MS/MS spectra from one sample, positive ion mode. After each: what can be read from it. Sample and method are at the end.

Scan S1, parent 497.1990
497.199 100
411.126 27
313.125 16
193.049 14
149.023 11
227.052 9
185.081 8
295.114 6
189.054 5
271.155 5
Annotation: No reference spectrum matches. No formula scored well. Retention 12.1 min.

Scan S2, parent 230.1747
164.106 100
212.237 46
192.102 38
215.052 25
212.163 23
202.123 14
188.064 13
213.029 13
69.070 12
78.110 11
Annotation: Tentative composition C12H24NO3+. Retention 10.4 min.

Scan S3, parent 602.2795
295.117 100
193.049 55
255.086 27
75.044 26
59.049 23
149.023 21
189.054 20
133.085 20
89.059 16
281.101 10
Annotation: Tentative composition C28H44NO13+. This scan alone may not settle the call. (p = 0.77). Retention 12.1 min.
Fragment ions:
295.117 C15H19O6+
281.101 C14H17O6+
255.086 C12H15O6+
193.049 C10H9O4+
189.054 C11H9O3+
149.023 C8H5O3+
133.085 C6H13O3+
89.059 C4H9O2+
75.044 C3H7O2+
59.049 C3H7O+

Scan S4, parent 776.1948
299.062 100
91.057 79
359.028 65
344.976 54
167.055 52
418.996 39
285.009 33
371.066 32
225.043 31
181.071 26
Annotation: Likely siloxane background ion. (p = 0.95). Retention 23.9 min.

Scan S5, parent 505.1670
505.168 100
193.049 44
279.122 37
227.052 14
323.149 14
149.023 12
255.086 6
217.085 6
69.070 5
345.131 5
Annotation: Ion C23H30NaO11+, likely [M+Na]+ of C23H30O11; structure open. (p = 0.84). Retention 12.5 min.
Fragment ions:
505.168 precursor
345.131 C17H22NaO6+
323.149 C17H23O6+
279.122 C15H19O5+
255.086 C12H15O6+
227.052 C8H12NaO6+
217.085 C13H13O3+
193.049 C10H9O4+
149.023 C8H5O3+
69.070 C5H9+

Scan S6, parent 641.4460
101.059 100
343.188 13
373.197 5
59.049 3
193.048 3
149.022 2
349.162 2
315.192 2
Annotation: Tentative composition C32H65O12+. (p = 0.55). Retention 18.1 min.
Fragment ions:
101.059 C5H9O2+
Ranked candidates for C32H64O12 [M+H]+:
CCCCCCCCCOCCOCCOCCOCCOCCOCCOCCOCCOCCOCCOCC1CO1 (0.17)
something else (0.83)

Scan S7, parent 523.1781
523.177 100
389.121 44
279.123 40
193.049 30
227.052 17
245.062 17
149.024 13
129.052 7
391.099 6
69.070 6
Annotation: Tentative composition C23H32NaO12+. (p = 0.84). Retention 11.1 min.
Fragment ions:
523.177 precursor
391.099 C17H20NaO9+
389.121 C18H22NaO8+
279.123 C15H19O5+
245.062 C8H14NaO7+
227.052 C8H12NaO6+
193.049 C10H9O4+
149.024 C8H5O3+
129.052 C4H10NaO3+
69.070 C5H9+

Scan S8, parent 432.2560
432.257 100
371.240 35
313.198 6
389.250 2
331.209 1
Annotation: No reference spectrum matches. Tentative formulas, best first: C25H38NO3S+ (94% of fragment height); C19H39NNaO8+ (94% of fragment height). If right, neutral C25H37NO3S, [M+H]+. If C25H38NO3S+: fragments: 389.250 C24H37O2S+, 371.240 C24H35OS+, 313.198 C21H29S+. Retention 10.5 min.

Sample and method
Source given for the study: environmental samples
Acquired on: Q Exactive
Preparation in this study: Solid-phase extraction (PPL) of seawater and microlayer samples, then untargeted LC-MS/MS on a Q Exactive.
Sample: setting: seaspray mesocosm; material: filter; extract: solid-phase extraction (PPL)
Title: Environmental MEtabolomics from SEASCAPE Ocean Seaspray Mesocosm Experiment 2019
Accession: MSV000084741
